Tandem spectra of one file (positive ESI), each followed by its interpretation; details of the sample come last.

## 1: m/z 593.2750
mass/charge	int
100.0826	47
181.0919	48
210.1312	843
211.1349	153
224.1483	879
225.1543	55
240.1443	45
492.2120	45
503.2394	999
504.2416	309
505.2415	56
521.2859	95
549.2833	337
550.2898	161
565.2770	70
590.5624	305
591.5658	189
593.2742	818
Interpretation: Best ion formula, uncertain: C35H37N4O5+. This scan alone may not settle the call. It comes off at 371 s.

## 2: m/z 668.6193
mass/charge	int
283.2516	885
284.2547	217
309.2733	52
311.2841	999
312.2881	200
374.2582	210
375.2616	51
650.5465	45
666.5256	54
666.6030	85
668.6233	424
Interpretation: Best ion formula, uncertain: C41H82NO5+. The call may need more than this one scan. It comes off at 358 s.

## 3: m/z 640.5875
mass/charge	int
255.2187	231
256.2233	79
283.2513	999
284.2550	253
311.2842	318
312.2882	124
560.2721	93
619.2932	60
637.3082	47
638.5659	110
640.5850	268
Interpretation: Best ion formula, uncertain: C39H78NO5+. (p = 0.69). It comes off at 345 s.

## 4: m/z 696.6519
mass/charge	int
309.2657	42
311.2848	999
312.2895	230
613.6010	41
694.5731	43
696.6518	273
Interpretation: Best ion formula, uncertain: C43H86NO5+. This scan alone may not settle the call. It comes off at 368 s.

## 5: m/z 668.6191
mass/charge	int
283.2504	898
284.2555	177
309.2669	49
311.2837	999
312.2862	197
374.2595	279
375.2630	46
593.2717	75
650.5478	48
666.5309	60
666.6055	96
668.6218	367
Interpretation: Best ion formula, uncertain: C41H82NO5+. The call may need more than this one scan. It comes off at 361 s.

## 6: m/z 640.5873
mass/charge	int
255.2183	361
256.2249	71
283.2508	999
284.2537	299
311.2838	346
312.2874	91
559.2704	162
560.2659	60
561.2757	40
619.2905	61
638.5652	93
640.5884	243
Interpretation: Best ion formula, uncertain: C39H78NO5+. It comes off at 342 s.

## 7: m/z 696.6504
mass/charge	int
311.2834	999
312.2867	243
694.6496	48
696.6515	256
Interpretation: Best ion formula, uncertain: C43H86NO5+. This scan alone may not settle the call. It comes off at 363 s.

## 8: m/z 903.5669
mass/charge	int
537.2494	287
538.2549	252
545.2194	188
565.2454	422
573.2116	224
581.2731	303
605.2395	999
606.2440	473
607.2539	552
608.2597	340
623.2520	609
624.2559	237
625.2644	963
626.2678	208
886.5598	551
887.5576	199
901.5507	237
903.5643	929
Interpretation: Best ion formula, uncertain: C55H75N4O7+. (p = 0.60). It comes off at 375 s.
Ranked candidates for C55H74N4O7 [M+H]+: C=Cc1c(C)c2cc3nc(c4c5nc(cc6[nH]c(cc1[nH]2)c(C)c6CC)C(C)=C5C(=O)OC4(O)C(=O)OC)C(CCC(=O)OCC=C(C)CCCC(C)CCCC(C)CCCC(C)C)C3C, p=7%; CCC1=C(C)C2=NC1=CC1=C(C)C3=C(O)C(O)(C(=O)OC)C(=C4NC(=CC5=NC(=C2)C(C(C)=O)=C5C)C(C)C4CCC(=O)OCC=C(C)CCCC(C)CCCC(C)CCCC(C)C)C3=N1, p=5%; something else, p=88%
Peak assignments: 537.2494 C32H33N4O4+; 538.2549 C29H36N3O7+; 545.2194 C33H29N4O4+; 565.2454 C33H33N4O5+; 605.2395 C35H33N4O6+; 607.2539 C35H35N4O6+; 623.2520 C35H35N4O7+; 625.2644 C35H37N4O7+; 886.5598 C55H74N4O6+•; 903.5643 precursor

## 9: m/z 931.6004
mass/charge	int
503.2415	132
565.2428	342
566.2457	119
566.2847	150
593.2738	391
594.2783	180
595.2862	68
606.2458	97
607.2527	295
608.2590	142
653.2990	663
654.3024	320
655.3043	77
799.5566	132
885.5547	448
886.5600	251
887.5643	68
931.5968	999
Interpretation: Losses from the precursor: C2H6O to 885.5547, C5H8O4 to 799.5566. No formula scored well. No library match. It comes off at 350 s.

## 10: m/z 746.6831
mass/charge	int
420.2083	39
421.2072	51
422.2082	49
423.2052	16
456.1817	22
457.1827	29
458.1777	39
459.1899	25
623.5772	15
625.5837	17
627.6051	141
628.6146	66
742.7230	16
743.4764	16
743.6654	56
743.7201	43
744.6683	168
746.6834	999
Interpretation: Best ion formula, uncertain: C51H88NO2+. This scan alone may not settle the call. It comes off at 375 s.

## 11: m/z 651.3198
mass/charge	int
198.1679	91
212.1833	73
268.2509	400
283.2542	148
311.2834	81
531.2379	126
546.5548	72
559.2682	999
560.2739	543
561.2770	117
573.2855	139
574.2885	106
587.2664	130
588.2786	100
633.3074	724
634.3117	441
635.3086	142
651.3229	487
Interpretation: C38H43N4O6+; most likely C38H42N4O6 as [M+H]+. No structure assigned. Likely class: Tetrapyrroles and derivatives. (p = 0.89). It comes off at 347 s.
Peak assignments: 531.2379 C33H31N4O3+; 560.2739 C32H38N3O6+; 573.2855 C36H37N4O3+; 587.2664 C36H35N4O4+; 633.3074 C38H41N4O5+; 651.3229 precursor

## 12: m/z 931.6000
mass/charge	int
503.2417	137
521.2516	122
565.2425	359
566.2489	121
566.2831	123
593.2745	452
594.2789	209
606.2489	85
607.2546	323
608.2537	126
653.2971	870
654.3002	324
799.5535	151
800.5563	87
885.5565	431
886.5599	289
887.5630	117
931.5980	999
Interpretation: Losses from the precursor: C2H6O to 885.5565, C5H8O4 to 799.5535. No formula scored well. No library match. It comes off at 374 s.

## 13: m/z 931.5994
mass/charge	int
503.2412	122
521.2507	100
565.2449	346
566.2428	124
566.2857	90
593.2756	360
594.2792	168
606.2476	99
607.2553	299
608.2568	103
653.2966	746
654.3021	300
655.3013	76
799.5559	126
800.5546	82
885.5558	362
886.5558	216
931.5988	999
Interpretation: Losses from the precursor: C2H6O to 885.5558, C5H8O4 to 799.5559. No formula scored well. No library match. It comes off at 377 s.

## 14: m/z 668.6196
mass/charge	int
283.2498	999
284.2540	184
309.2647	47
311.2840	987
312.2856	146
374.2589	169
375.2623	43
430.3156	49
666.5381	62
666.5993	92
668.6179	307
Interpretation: Best ion formula, uncertain: C41H82NO5+. The call may need more than this one scan. It comes off at 356 s.

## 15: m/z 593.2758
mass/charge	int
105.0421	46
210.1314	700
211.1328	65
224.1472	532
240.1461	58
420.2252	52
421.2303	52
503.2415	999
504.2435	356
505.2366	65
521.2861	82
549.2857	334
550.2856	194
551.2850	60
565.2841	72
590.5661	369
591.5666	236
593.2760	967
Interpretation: Best ion formula, uncertain: C35H37N4O5+. This scan alone may not settle the call. (p = 0.81). It comes off at 368 s.
Peak assignments: 503.2415 C29H33N3O5+•; 549.2857 C34H37N4O3+; 593.2760 precursor

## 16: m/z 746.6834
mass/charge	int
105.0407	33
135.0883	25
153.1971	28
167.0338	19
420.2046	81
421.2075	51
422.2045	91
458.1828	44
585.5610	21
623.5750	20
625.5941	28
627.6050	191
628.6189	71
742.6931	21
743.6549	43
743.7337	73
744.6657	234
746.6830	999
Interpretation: Best ion formula, uncertain: C51H88NO2+. This scan alone may not settle the call. It comes off at 371 s.

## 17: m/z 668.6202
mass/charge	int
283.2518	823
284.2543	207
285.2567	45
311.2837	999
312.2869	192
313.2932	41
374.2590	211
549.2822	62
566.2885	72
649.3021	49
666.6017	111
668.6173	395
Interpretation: Best ion formula, uncertain: C41H82NO5+. The call may need more than this one scan. It comes off at 342 s.

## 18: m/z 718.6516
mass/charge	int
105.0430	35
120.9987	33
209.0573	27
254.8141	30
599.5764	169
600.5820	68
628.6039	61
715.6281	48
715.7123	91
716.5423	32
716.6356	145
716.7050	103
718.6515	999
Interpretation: Best ion formula, uncertain: C49H84NO2+. It comes off at 338 s.

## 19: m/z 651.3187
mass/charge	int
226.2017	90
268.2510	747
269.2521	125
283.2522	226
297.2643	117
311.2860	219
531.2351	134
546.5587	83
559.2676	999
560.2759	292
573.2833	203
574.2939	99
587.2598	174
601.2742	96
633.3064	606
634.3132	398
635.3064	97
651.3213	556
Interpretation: C38H43N4O6+; most likely C38H42N4O6 as [M+H]+. No structure assigned. Likely class: Tetrapyrroles and derivatives. (p = 0.89). It comes off at 349 s.
Peak assignments: 531.2351 C30H33N3O6+•; 559.2676 C32H37N3O6+•; 560.2759 C32H38N3O6+; 573.2833 C33H39N3O6+•; 633.3064 C38H41N4O5+; 634.3132 C38H42N4O5+•; 651.3213 precursor

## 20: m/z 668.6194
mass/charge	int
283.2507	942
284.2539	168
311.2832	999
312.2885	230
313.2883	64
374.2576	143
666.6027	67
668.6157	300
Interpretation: Best ion formula, uncertain: C41H82NO5+. The call may need more than this one scan. It comes off at 351 s.

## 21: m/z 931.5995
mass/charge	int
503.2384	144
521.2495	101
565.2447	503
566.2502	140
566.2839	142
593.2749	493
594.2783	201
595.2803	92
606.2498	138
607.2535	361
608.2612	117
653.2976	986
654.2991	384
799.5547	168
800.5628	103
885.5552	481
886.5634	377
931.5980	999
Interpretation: Losses from the precursor: C2H6O to 885.5552, C5H8O4 to 799.5547. No formula scored well. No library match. It comes off at 346 s.

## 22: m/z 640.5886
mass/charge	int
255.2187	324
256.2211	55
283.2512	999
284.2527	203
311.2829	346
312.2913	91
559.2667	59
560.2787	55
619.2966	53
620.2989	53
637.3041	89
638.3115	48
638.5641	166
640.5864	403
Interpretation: Best ion formula, uncertain: C39H78NO5+. (p = 0.69). It comes off at 343 s.

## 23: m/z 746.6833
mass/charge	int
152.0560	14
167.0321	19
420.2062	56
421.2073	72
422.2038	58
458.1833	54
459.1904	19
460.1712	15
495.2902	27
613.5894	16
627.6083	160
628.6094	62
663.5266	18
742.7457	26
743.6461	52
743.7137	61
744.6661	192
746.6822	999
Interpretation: Best ion formula, uncertain: C51H88NO2+. This scan alone may not settle the call. It comes off at 373 s.

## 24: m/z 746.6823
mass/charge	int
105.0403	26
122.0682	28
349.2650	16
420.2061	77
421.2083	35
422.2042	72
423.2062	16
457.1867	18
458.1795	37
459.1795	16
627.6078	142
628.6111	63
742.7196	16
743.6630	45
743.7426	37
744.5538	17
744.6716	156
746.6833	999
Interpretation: Best ion formula, uncertain: C51H88NO2+. This scan alone may not settle the call. It comes off at 370 s.

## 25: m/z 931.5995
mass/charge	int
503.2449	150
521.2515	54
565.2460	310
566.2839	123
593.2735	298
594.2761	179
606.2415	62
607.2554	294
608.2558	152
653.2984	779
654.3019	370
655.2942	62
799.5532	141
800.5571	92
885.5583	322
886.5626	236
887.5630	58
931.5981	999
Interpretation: Losses from the precursor: C2H6O to 885.5583, C5H8O4 to 799.5532. No formula scored well. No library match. It comes off at 352 s.

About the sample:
Instrument: impact HD
Run type: blank
Title: Moorena bouillonii extracts
Keywords: Cyanobacterium, Moorena bouillonii
